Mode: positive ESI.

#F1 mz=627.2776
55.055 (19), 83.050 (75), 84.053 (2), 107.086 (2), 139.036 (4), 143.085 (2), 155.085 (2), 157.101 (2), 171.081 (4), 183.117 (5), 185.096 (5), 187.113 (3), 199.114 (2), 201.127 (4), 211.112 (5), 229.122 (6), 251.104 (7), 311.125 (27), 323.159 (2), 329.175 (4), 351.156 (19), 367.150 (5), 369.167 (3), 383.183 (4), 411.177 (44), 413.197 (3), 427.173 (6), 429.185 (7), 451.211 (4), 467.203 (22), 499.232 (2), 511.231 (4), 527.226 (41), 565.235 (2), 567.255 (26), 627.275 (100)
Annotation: Mass differences fit C2H4O2 to 567.255. Assigned ions: 411.177 C22H28NaO6+, 311.125 C17H20NaO4+, 83.050 C5H7O+. Tentative composition C32H44NaO11+. Retention time: 478 s.

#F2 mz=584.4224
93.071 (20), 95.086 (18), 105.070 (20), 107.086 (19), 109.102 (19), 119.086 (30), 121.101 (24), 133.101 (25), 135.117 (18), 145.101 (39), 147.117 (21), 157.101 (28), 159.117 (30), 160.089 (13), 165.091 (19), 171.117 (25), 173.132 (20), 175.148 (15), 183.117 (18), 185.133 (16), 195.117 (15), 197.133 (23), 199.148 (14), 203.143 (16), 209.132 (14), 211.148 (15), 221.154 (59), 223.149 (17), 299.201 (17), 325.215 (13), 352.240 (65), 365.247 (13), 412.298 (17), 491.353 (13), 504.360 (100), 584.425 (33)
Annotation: Fragments with one fitting formula: 159.117 C12H15+, 157.101 C12H13+, 145.101 C11H13+, 133.101 C10H13+, 119.086 C9H11+. Ranked ion formulas (unconfirmed): C36H59NO3P+ 0.10. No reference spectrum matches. Retention time: 481 s.

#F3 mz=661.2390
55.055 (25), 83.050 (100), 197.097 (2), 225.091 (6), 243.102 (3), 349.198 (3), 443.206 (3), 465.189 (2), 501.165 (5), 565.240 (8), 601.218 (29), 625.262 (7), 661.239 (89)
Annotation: Mass differences fit C2H4O2 to 601.218. Fragments with one fitting formula: 83.050 C5H7O+, 55.055 C4H7+. No formula scored well. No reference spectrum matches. Retention time: 481 s.

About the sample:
Source: Arnoglossum plantagineum
Mass spectrometer: Orbitrap Fusion
Study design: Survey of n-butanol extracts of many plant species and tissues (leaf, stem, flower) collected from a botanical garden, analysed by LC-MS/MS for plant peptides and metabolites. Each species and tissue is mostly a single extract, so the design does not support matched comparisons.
Setting: botanical garden, adult live plants
Material: flower
Study: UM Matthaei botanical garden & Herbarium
Tags: Plant peptides
